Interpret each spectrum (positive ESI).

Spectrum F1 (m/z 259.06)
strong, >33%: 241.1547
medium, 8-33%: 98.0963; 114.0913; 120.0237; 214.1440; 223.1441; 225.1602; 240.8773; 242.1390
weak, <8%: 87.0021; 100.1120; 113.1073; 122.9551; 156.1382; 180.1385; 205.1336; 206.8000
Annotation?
By mass alone: 98.0963 C6H12N+. Formula: undetermined. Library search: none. RT 13.5 min.

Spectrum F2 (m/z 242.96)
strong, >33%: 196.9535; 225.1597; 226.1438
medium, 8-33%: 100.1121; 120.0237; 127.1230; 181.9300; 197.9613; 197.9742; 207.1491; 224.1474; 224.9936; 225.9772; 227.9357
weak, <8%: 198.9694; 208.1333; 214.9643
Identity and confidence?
Formula: undetermined. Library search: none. RT 13.5 min.

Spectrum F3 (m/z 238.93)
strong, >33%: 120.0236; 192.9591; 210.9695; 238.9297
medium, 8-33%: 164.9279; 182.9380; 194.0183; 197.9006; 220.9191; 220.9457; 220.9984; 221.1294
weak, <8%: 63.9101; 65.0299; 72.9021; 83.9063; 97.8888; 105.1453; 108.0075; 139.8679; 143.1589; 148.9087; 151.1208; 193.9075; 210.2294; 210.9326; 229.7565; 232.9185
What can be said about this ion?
Reads as inorganic or metal-containing ion. Confidence 0.80. RT 13.4 min.

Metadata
Source given for the study: environmental samples
Mass spectrometer: LTQ Orbitrap Velos Pro
Study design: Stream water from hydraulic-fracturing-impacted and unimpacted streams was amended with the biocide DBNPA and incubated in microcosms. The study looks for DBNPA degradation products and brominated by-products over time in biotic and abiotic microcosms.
Material: stream water
Health: hydraulic fracturing impacted
Treatment: DBNPA biocide
Time: day 14
Microcosm type: biotic
Setting: Laurel stream
Data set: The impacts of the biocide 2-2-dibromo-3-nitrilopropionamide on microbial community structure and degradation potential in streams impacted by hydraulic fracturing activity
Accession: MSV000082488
